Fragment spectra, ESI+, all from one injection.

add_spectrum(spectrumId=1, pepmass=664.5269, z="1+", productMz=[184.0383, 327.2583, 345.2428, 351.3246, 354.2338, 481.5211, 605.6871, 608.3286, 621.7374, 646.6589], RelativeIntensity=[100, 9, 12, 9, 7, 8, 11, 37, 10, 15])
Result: Best ion formula, uncertain: C36H75NO7P+. This scan alone may not settle the call. Retention 47.8 min.

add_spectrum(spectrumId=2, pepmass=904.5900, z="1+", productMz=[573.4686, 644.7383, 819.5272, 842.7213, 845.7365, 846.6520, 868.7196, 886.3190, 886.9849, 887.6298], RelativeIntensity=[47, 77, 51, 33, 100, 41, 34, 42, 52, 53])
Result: Best ion formula, uncertain: C47H87NO13P+. This ion alone may not settle the call. Much of the strong signal is not assigned to this ion. Retention 47.8 min.

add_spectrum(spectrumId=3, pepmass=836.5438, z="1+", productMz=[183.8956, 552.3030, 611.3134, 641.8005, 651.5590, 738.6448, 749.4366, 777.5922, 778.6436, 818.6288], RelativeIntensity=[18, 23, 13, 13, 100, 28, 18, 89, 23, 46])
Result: Best ion formula, uncertain: C46H79NO10P+. Retention 47.8 min.

add_spectrum(spectrumId=4, pepmass=806.5693, z="1+", productMz=[183.9911, 719.4923, 747.5187, 788.7001], RelativeIntensity=[100, 11, 12, 3], ion=["C7H5O4P+•", "", "C43H74NO7P+•", ""])
Result: Best ion formula, uncertain: C46H81NO8P+. Confidence 0.64. Retention 47.9 min.

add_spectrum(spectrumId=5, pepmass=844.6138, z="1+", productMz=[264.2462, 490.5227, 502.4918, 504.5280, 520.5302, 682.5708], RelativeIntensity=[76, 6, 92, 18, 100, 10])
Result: Ion formula C46H86NO12+; adduct and structure open. This scan alone may not settle the call. Retention 47.9 min.

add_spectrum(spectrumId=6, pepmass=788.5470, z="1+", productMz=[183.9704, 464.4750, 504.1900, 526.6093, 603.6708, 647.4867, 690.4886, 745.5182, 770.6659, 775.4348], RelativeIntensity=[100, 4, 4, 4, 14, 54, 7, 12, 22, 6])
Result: Best ion formula, uncertain: C42H79NO10P+. This scan alone may not settle the call. Much of the strong signal is not assigned to this ion. Retention 48.1 min.

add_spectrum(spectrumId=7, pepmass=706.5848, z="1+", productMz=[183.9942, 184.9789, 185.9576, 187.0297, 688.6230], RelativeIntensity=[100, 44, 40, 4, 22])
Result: Tentative formulas, best first: C38H81N3O6P+ (score 0.28, explains 77%). Retention 48.3 min.

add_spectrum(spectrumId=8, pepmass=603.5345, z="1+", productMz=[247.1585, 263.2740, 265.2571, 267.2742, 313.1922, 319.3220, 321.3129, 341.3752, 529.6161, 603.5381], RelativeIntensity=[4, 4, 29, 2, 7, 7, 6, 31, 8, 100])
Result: Ion formula C39H71O4+; adduct and structure open. This scan alone may not settle the call. Retention 48.3 min.

add_spectrum(spectrumId=9, pepmass=690.5443, z="1+", productMz=[183.9917], RelativeIntensity=[100], ion=["C7H5O4P+•"])
Result: Best ion formula, uncertain: C38H77NO7P+. Confidence 0.59. Retention 48.5 min.

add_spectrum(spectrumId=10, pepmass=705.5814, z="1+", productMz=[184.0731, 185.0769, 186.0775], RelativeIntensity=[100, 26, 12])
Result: Best ion formula, uncertain: C39H80N2O6P+. What was isolated is the M+2 isotope of that ion. Confidence 0.55. Retention 48.7 min.

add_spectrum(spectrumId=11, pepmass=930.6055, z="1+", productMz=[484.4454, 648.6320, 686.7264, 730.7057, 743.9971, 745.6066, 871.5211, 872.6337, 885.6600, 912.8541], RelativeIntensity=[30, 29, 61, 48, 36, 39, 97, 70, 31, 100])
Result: Best ion formula, uncertain: C49H89NO13P+. This ion alone may not settle the call. Retention 48.7 min.

add_spectrum(spectrumId=12, pepmass=627.5349, productMz=[91.0542, 95.0855, 105.0699, 109.1012, 119.0854, 133.1010, 203.1787, 267.2675, 341.3046, 627.5333], RelativeIntensity=[14, 21, 11, 13, 16, 14, 17, 9, 100, 62], ion=["C7H7+", "C7H11+", "C8H9+", "C8H13+", "C9H11+", "C10H13+", "C15H23+", "C18H35O+", "C21H41O3+", "C41H71O4+ (precursor)"])
Result: Best ion formula, uncertain: C41H71O4+. Retention 48.8 min.

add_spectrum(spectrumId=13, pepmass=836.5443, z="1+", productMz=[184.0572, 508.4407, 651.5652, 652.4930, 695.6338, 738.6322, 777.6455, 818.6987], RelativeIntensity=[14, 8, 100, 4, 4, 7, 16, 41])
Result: Best ion formula, uncertain: C46H79NO10P+. Class: Glycerophospholipids. This scan alone may not settle the call. Confidence 0.86. Retention 48.8 min.

add_spectrum(spectrumId=14, pepmass=913.5778, z="1+", productMz=[283.0661, 295.1903, 313.2661, 369.3072, 629.4485, 631.6063, 651.6448, 652.7323, 653.5840, 895.8652], RelativeIntensity=[14, 4, 4, 7, 5, 10, 5, 13, 100, 6], ion=["", "C17H27O4+", "", "", "", "", "C46H83O+", "", "C44H77O3+", ""])
Result: A weak lead: PI 40:5, C49H85O13P, [M+H]+. This scan alone may not settle the call. Confidence 0.70. Retention 48.9 min.

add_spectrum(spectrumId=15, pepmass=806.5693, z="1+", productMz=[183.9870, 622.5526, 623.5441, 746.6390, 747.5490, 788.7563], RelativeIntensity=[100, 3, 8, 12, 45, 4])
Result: Best ion formula, uncertain: C46H81NO8P+. Retention 49.0 min.

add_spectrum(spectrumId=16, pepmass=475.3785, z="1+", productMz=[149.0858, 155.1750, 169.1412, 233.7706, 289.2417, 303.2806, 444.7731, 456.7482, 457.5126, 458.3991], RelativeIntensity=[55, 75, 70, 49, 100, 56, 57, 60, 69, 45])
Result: Best ion formula, uncertain: C30H51O4+. This scan alone may not settle the call. Retention 49.0 min.

add_spectrum(spectrumId=17, pepmass=832.5849, z="1+", productMz=[184.0762, 505.3584, 549.3094, 578.8768, 600.3765, 649.5613, 745.5739, 773.3413, 789.5925, 792.4249], RelativeIntensity=[100, 4, 9, 3, 6, 3, 38, 7, 5, 5], ion=["C12H10NO+", "", "", "", "", "", "", "", "", ""])
Result: Probably PC 40:7, C48H82NO8P, as [M+H]+. Confidence 0.85. Retention 49.1 min.

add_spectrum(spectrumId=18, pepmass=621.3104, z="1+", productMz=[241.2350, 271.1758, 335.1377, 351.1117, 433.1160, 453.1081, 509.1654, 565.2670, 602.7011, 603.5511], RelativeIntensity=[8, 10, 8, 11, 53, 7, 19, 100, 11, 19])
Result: Best ion formula, uncertain: C33H51O7P2+. This scan alone may not settle the call. Retention 49.1 min.

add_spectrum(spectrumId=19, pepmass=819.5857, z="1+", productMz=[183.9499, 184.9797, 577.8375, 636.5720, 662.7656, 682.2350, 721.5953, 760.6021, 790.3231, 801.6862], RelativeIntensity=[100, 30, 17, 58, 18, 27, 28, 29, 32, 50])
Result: Best ion formula, uncertain: C43H84N2O10P+. This ion alone may not settle the call. Retention 49.2 min.

add_spectrum(spectrumId=20, pepmass=661.5286, z="1+", productMz=[121.1012, 135.1167, 184.0729, 264.2682, 280.2631, 502.4978, 520.5079], RelativeIntensity=[4, 4, 4, 59, 23, 100, 66], ion=["C9H13+", "", "", "C18H34N+", "C18H34NO+", "C34H64NO+", "C34H66NO2+"])
Result: Probably PE-Cer 34:1;O2, C36H73N2O6P, as [M+H]+. Confidence 0.83. Retention 49.2 min.

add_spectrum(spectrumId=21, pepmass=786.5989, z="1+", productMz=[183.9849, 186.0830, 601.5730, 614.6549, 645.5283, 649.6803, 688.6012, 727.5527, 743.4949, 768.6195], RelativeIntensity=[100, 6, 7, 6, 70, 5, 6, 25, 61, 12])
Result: Best ion formula, uncertain: C44H85NO8P+. This scan alone may not settle the call. Much of the strong signal is not assigned to this ion. Retention 49.3 min.

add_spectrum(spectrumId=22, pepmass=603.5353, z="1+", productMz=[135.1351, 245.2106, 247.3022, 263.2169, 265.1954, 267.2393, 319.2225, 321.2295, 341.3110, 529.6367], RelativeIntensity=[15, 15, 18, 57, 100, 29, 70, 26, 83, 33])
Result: Best ion formula, uncertain: C39H71O4+. This scan alone may not settle the call. Retention 49.3 min.

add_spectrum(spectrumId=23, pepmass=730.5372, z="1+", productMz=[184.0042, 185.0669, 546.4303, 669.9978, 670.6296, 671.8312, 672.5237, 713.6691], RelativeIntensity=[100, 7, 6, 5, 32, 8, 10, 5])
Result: Best ion formula, uncertain: C40H77NO8P+. This scan alone may not settle the call. Retention 49.4 min.

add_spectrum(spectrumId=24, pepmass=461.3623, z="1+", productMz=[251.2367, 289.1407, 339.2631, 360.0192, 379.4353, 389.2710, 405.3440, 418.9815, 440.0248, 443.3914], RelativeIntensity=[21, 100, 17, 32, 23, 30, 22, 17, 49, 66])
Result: Best ion formula, uncertain: C29H49O4+. This scan alone may not settle the call. Retention 49.5 min.

add_spectrum(spectrumId=25, pepmass=728.5187, productMz=[545.5251, 668.8682, 669.4843, 670.2417], RelativeIntensity=[13, 12, 100, 3], ion=["C35H70NaO2+", "", "", ""])
Result: Likely formula C38H76NO8P ([M+Na]+, ion C38H76NNaO8P+). Class: Glycerophospholipids. This scan alone may not settle the call. Confidence 0.84. Retention 49.5 min.

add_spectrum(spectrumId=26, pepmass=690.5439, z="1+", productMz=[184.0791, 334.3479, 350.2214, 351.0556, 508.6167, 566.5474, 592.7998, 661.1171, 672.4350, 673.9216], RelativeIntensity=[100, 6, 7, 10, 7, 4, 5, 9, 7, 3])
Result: Best ion formula, uncertain: C38H77NO7P+. This scan alone may not settle the call. Much of the strong signal is not assigned to this ion. Retention 49.5 min.

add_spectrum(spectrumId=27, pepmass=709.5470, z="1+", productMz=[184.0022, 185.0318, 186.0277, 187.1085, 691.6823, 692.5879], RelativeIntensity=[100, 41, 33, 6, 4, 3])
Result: Tentative formulas, best first: C37H78N2O8P+ (score 0.16, explains 80%). Retention 49.6 min.

add_spectrum(spectrumId=28, pepmass=716.5577, productMz=[183.9636, 185.1264, 393.4079, 397.3366, 480.3894, 503.3480, 656.4625, 657.4382, 698.8641], RelativeIntensity=[100, 3, 3, 3, 3, 4, 3, 11, 5], ion=["C2H3NO7P+", "", "", "", "", "C27H52O6P+", "", "", ""])
Result: Best ion formula, uncertain: C40H79NO7P+. Confidence 0.66. Retention 49.7 min.

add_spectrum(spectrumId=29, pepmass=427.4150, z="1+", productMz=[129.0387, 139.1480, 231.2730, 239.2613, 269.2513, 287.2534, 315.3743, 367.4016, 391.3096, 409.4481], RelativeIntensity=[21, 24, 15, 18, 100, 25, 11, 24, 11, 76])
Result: Best ion formula, uncertain: C27H55O3+. This ion alone may not settle the call. Much of the strong signal is not assigned to this ion. Retention 49.7 min.

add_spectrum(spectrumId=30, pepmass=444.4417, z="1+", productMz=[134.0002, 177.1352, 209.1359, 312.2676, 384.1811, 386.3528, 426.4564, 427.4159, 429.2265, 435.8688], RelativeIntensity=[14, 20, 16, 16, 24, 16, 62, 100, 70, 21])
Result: Best ion formula, uncertain: C27H58NO3+. Retention 49.8 min.

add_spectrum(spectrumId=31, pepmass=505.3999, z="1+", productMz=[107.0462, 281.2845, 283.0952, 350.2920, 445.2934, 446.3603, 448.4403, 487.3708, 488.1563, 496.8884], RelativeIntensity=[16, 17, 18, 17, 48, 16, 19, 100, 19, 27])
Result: Best ion formula, uncertain: C30H53N2O4+. This scan alone may not settle the call. Retention 49.8 min.

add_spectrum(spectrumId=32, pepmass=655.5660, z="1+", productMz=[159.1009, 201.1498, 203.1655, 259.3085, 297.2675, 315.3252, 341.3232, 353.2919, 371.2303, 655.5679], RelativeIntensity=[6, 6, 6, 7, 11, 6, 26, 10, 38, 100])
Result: Ion formula C43H75O4+; adduct and structure open. This scan alone may not settle the call. Retention 49.8 min.

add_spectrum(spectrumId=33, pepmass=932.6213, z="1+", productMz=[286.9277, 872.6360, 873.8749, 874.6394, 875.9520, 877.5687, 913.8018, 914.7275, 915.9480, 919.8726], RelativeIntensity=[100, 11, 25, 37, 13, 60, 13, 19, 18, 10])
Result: Best ion formula, uncertain: C49H91NO13P+. This scan alone may not settle the call. Retention 49.8 min.

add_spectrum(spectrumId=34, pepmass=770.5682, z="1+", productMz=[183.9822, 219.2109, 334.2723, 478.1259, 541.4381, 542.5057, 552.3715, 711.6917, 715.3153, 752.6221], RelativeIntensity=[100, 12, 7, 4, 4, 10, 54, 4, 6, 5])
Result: Ion formula C43H81NO8P+; adduct and structure open. This scan alone may not settle the call. Retention 49.8 min.

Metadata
Species: Homo sapiens
Instrument: LTQ Orbitrap Velos
Study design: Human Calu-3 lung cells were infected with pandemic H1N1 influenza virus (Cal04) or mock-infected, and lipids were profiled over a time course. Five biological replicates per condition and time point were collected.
Sample: method: lipidomics LC-MS/MS, positive mode, C18 column, LTQ Orbitrap Velos; material: cultured lung cells, lipid extract; strain: Calu-3; extract: MPLEx chloroform/methanol, organic phase (lipids); time: 7 h; treatment: mock infection
Dataset: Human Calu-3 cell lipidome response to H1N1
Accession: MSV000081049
